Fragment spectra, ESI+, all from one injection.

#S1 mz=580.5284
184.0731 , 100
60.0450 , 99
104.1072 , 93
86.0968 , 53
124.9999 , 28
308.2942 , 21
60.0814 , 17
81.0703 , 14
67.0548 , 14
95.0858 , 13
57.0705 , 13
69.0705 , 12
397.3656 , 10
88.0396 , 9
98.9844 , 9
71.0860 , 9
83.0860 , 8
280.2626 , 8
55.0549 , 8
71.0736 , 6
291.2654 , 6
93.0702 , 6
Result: Low-mass fragments fit 104.1072 C5H14NO+, 95.0858 C7H11+, 93.0702 C7H9+, 88.0396 C3H6NO2+, 86.0968 C5H12N+, 83.0860 C6H11+, 81.0703 C6H9+, 71.0860 C5H11+, 69.0705 C5H9+, 67.0548 C5H7+, 60.0814 C3H10N+, 60.0450 C2H6NO+, 57.0705 C4H9+, 55.0549 C4H7+. Possible markers: 104.1072 (choline). Retention time: 227 s.

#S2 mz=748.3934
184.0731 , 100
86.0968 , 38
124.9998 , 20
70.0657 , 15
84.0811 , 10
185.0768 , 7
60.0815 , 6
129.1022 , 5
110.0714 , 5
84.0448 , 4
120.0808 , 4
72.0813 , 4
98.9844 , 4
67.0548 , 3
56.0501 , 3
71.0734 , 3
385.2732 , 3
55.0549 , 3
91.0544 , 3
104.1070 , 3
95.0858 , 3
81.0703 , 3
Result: Low-mass fragments fit 110.0714 C5H8N3+, 86.0968 C5H12N+, 84.0811 C5H10N+, 70.0657 C4H8N+, 60.0815 C3H10N+. Possible markers: 70.0657 (proline immonium). Retention time: 347 s.

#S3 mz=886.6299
184.0731 , 100
86.0968 , 29 [C5H12N+]
124.9998 , 22
185.0767 , 5
98.9845 , 4
71.0735 , 4
104.1072 , 3
627.5335 , 3
95.0860 , 2
Result: Best ion formula, uncertain: C50H90NNaO8P+. Likely class: Glycerophospholipids. Confidence 0.67. Retention time: 246 s.

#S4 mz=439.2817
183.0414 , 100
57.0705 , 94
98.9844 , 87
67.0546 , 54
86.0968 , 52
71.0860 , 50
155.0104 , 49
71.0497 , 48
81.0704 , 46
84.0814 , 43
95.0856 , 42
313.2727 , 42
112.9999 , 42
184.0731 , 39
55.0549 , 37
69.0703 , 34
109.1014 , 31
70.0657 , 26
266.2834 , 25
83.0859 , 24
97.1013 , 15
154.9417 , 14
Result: Low-mass fragments fit 109.1014 C8H13+, 97.1013 C7H13+, 95.0856 C7H11+, 86.0968 C5H12N+, 84.0814 C5H10N+, 83.0859 C6H11+, 81.0704 C6H9+, 71.0860 C5H11+, 71.0497 C4H7O+, 70.0657 C4H8N+, 69.0703 C5H9+, 67.0546 C5H7+, 57.0705 C4H9+, 55.0549 C4H7+. Possible markers: 84.0814 (lysine or pipecolate immonium), 70.0657 (proline immonium). Retention time: 351 s.

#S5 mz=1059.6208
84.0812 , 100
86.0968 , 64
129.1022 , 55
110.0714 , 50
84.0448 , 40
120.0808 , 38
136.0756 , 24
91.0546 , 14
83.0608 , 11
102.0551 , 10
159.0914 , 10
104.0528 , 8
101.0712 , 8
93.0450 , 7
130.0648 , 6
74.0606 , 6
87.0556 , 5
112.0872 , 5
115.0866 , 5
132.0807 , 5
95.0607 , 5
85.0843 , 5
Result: Low-mass fragments fit 159.0914 C10H11N2+, 132.0807 C9H10N+, 130.0648 C9H8N+, 120.0808 C8H10N+, 115.0866 C5H11N2O+, 112.0872 C5H10N3+, 110.0714 C5H8N3+, 102.0551 C4H8NO2+, 101.0712 C4H9N2O+, 95.0607 C5H7N2+, 93.0450 C5H5N2+, 91.0546 C7H7+, 87.0556 C3H7N2O+, 86.0968 C5H12N+, 84.0812 C5H10N+, 84.0448 C4H6NO+, 83.0608 C4H7N2+, 74.0606 C3H8NO+. Possible markers: 120.0808 (phenylalanine immonium), 110.0714 (histidine immonium), 84.0812 (lysine or pipecolate immonium). Retention time: 348 s.

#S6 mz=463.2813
183.0414 , 100 [C5H12O5P+]
98.9844 , 90 [H4O4P+]
155.0101 , 48 [C3H8O5P+]
337.2722 , 47
81.0703 , 32 [C6H9+]
67.0549 , 26 [C5H7+]
95.0857 , 17 [C7H11+]
69.0704 , 15 [C5H9+]
55.0549 , 14 [C4H7+]
109.1012 , 14 [C8H13+]
127.0152 , 13 [C2H8O4P+]
461.2625 , 12
57.0342 , 6 [C3H5O+]
338.2764 , 6
184.0723 , 6
263.2359 , 5
385.2901 , 5
121.1013 , 5 [C9H13+]
93.0701 , 4 [C7H9+]
201.0520 , 4 [C5H14O6P+]
71.0860 , 4 [C5H11+]
107.0856 , 4 [C8H11+]
Result: Tentatively CCCCCC=CCC=CCCCCCCCC(=O)OCC(O)COP(=O)(O)OCC or a related isomer (C23H43O7P, [M+H]+). Likely class: Glycerophospholipids. Confidence 0.60. Retention time: 273 s.
Structure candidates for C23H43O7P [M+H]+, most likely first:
CCCCCC=CCC=CCCCCCCCC(=O)OCC(O)COP(=O)(O)OCC, p=0.60
CCCCCC=CCC=CCCCCCCCC(=O)OC(CO)COP(=O)(O)OCC (in silico), p=0.03
not listed, p=0.37

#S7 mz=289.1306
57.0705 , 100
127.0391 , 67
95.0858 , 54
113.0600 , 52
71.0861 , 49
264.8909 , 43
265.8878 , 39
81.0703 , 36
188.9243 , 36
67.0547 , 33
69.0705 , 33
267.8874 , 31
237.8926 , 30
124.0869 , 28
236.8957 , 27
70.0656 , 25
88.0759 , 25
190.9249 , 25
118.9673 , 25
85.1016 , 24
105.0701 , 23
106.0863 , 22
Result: Low-mass fragments fit 127.0391 C6H7O3+, 124.0869 C6H10N3+, 113.0600 C6H9O2+, 106.0863 C4H12NO2+, 105.0701 C8H9+, 95.0858 C7H11+, 88.0759 C4H10NO+, 85.1016 C6H13+, 81.0703 C6H9+, 71.0861 C5H11+, 70.0656 C4H8N+, 69.0705 C5H9+, 67.0547 C5H7+, 57.0705 C4H9+. Possible markers: 70.0656 (proline immonium). Retention time: 348 s.

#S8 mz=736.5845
184.0731 , 100 [C5H15NO4P+]
86.0968 , 33 [C5H12N+]
124.9998 , 22 [C2H6O4P+]
185.0766 , 14
186.0776 , 7
60.0814 , 7 [C3H10N+]
87.1000 , 4
98.9844 , 3
71.0735 , 3
104.1071 , 3
Result: Tentatively the lipid PC O-32:0;O (C40H82NO8P, [M+H]+). Confidence 0.65. Retention time: 234 s.

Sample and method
Source: Mus musculus
Mass spectrometer: Q Exactive Plus
Material: oesophagus
Time: 17 days after infection
Health: acute Chagas disease
Treatment: infected, vehicle (water)
Method: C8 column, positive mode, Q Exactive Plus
Strain: C3H/HeJ
Project: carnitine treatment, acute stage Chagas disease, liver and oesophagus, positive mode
